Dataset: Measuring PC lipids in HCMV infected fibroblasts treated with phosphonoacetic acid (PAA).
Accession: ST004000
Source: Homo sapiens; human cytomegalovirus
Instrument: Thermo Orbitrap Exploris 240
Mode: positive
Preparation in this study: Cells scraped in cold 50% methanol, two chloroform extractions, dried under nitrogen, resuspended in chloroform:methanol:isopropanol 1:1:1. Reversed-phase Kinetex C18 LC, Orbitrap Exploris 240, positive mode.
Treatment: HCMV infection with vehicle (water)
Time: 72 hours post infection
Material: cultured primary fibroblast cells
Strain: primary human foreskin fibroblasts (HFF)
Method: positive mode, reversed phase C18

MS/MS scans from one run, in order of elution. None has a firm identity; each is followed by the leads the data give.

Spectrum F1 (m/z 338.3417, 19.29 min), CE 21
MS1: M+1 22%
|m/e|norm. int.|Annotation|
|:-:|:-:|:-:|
|83.0855|0.6|C6H11+|
|207.1856|0.5||
|212.1999|0.5|C13H26NO+ (loss of C9H18)|
|256.2633|8.5|C16H34NO+ (loss of C6H10)|
|303.3032|0.9||
|321.3151|2.0|C22H41O+ (loss of NH3)|
|338.3416|100.0|C22H44NO+ (precursor)|
Call: Ion C22H44NO+, likely [M+H]+ of C22H43NO; structure open.
Candidates for C22H43NO [M+H]+, with the chance of each: N-cyclohexylhexadecanamide, CCCCCCCCCCCCCCCC(=O)NC1CCCCC1 (11%); something else (89%)

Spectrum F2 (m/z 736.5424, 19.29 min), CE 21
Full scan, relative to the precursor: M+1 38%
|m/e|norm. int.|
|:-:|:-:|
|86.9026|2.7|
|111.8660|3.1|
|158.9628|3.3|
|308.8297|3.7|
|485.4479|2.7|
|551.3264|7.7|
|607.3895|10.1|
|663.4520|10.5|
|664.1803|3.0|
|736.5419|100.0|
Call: Best ion formula, uncertain: C51H71NNaO+. A better scan would help confirm this.

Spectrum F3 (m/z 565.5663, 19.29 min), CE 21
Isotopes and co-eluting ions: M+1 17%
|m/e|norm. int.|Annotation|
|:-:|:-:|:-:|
|66.0172|3.2||
|199.0161|2.6||
|281.2947|19.3|C18H37N2+|
|282.2791|23.0|C18H36NO+|
|299.3059|19.4|C18H39N2O+|
|309.3262|10.0|C20H41N2+|
|310.3104|25.8|C20H40NO+|
|327.3377|19.8|C20H43N2O+|
|402.1251|2.6||
|565.5662|100.0|C36H73N2O2+ (precursor)|
Call: Likely N-[2-(hexadecanoylamino)ethyl]octadecanamide, CCCCCCCCCCCCCCCCCC(=O)NCCNC(=O)CCCCCCCCCCCCCCC or a close isomer (C36H72N2O2, [M+H]+).
Candidates for C36H72N2O2 [M+H]+, with the chance of each: N-[2-(hexadecanoylamino)ethyl]octadecanamide, CCCCCCCCCCCCCCCCCC(=O)NCCNC(=O)CCCCCCCCCCCCCCC (72%); something else (28%)

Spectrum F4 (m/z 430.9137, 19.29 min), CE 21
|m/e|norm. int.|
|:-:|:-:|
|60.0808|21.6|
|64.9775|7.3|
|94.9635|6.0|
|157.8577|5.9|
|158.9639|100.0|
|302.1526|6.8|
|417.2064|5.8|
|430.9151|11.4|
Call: Likely inorganic or metal-containing ion. A better scan would help confirm this. The spectrum may be mixed.

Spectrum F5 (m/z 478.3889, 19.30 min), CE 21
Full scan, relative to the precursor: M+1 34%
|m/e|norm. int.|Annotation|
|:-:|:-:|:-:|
|71.0856|8.2|C5H11+|
|88.1121|100.0|C5H14N+|
|122.8718|2.3||
|123.0904|2.2||
|149.0227|3.1||
|241.8111|2.8||
|269.8787|2.1||
|318.2755|2.4||
|391.2838|3.6||
|446.7013|2.4||
|478.3904|7.1|C29H52NO4+ (precursor)|
Call: Best ion formula, uncertain: C29H52NO4+.

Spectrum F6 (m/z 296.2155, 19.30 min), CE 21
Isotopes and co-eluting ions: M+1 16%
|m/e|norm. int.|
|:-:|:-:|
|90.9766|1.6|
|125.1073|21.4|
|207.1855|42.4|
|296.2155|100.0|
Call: Candidate ion formulas, none certain: C16H30N3S+, score 0.79. Top candidate: [M+H]+ of C16H29N3S. Under C16H30N3S+: fragments: 207.1855 C13H23N2+, 125.1073 C7H13N2+.

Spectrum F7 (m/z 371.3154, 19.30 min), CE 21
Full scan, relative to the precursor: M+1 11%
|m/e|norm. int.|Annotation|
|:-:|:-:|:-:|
|111.0441|18.8|C6H7O2+|
|129.0547|100.0|C6H9O3+|
|140.9777|12.1||
|147.0648|28.5|C6H11O4+|
|148.9472|12.3||
|175.9855|10.7||
|232.2939|12.9||
|259.1899|20.2|C14H27O4+ (loss of C8H16)|
|285.0104|23.7||
|333.7652|13.5||
|355.0695|32.9||
|371.3153|35.6|C22H43O4+ (precursor)|
Call: Likely Di(2-ethylhexyl) adipate, CCCCC(CC)COC(=O)CCCCC(=O)OCC(CC)CCCC (C22H42O4, [M+H]+). Class: Fatty Acyls. A better scan would help confirm this.
Candidates for C22H42O4 [M+H]+, with the chance of each: Di(2-ethylhexyl) adipate, CCCCC(CC)COC(=O)CCCCC(=O)OCC(CC)CCCC (84%); Dioctyl adipate, CCCCCCCCOC(=O)CCCCC(=O)OCCCCCCCC (3%); something else (13%)

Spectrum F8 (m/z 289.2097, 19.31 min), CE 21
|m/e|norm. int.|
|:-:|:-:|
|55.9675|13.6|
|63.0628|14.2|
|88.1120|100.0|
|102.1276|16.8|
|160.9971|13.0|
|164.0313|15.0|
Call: Not annotated.

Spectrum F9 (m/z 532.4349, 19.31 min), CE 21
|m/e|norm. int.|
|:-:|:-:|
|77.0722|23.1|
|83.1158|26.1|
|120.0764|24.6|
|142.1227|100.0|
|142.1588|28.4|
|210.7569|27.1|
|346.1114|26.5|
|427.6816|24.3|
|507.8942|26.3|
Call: Candidate ion formulas, none certain: C33H58NO4+, score 0.08.

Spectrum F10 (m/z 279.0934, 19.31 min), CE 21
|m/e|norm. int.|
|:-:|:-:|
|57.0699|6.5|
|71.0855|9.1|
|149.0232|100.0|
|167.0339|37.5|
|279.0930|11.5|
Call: No confident match or formula.

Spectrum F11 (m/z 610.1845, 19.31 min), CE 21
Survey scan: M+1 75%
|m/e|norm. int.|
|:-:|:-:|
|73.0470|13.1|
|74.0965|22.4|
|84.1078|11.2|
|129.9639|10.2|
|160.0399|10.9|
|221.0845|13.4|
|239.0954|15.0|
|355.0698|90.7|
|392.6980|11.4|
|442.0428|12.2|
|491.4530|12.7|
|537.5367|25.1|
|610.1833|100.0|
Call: Likely siloxane background ion. A better scan would help confirm this.

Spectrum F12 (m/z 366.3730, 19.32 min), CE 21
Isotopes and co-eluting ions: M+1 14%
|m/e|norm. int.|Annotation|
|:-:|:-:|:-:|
|55.0018|0.8||
|87.0187|1.1||
|96.8645|0.7||
|191.1288|0.8||
|222.0679|0.9||
|284.2947|9.0|C18H38NO+ (loss of C6H10)|
|342.9289|0.8||
|366.3729|100.0|C24H48NO+ (precursor)|
Call: Best ion formula, uncertain: C24H48NO+.
Candidates for C24H47NO [M+H]+, with the chance of each: N-cyclohexyloctadecanamide, CCCCCCCCCCCCCCCCCC(=O)NC1CCCCC1 (12%); something else (88%)

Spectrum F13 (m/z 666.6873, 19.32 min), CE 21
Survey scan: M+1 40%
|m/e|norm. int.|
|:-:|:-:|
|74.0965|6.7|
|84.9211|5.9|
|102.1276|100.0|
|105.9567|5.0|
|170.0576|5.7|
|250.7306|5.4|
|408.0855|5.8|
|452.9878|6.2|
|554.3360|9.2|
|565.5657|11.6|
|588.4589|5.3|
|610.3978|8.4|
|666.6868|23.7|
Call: Candidate ion formulas, none certain: C42H88N3O2+, score 0.20.

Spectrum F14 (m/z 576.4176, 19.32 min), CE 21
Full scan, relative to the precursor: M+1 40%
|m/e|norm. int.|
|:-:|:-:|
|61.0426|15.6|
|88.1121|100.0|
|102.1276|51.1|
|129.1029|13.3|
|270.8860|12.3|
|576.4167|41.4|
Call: Candidate ion formulas, none certain: C34H59NO4P+, score 0.16.

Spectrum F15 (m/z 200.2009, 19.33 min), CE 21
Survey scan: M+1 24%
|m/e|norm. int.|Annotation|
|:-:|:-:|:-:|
|98.0963|0.8||
|140.1433|36.5|C9H18N+ (loss of C3H8O)|
|168.1747|1.1||
|200.2008|100.0|C12H26NO+ (precursor)|
Call: Ion C12H26NO+, likely [M+H]+ of C12H25NO; structure open.

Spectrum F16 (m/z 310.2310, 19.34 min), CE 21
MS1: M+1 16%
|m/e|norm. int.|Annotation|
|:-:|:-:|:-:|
|125.1072|22.3|C7H13N2+ (loss of C10H19NS)|
|125.8661|1.4||
|180.8262|1.2||
|207.1857|42.7|C13H23N2+ (loss of C4H9NS)|
|261.8952|1.1||
|275.9344|1.3||
|281.1695|1.2||
|306.1322|1.3||
|310.2312|100.0|C17H32N3S+ (precursor)|
Call: Tentatively N,N'-dicyclohexylthiomorpholine-4-carboximidamide, C1CCC(N=C(NC2CCCCC2)N2CCSCC2)CC1 (C17H31N3S, [M+H]+). A better scan would help confirm this.
Candidates for C17H31N3S [M+H]+, with the chance of each: N,N'-dicyclohexylthiomorpholine-4-carboximidamide, C1CCC(N=C(NC2CCCCC2)N2CCSCC2)CC1 (52%); something else (48%)

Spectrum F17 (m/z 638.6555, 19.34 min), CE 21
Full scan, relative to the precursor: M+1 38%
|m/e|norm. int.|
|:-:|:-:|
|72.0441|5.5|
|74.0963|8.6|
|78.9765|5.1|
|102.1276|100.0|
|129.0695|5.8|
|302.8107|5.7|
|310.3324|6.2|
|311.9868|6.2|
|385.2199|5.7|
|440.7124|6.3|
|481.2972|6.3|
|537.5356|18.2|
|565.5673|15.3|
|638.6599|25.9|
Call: Candidate ion formulas, none certain: C40H84N3O2+, score 0.61. Under C40H84N3O2+: main product ions: 565.5673 C36H73N2O2+, 537.5356 C34H69N2O2+, 129.0695 C10H9+, 102.1276 C6H16N+, 74.0963 C4H12N+, 72.0441 C3H6NO+.

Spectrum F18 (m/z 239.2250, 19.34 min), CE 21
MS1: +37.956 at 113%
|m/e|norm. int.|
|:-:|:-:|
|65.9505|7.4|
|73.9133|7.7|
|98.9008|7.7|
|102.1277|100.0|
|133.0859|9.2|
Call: Unassigned.

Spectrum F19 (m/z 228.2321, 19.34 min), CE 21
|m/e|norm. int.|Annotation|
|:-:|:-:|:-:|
|87.9712|3.0||
|130.9208|3.1||
|168.1746|12.6|C11H22N+ (loss of C3H8O)|
|168.9663|2.8||
|228.2322|100.0|C14H30NO+ (precursor)|
Call: Best ion formula, uncertain: C14H30NO+.
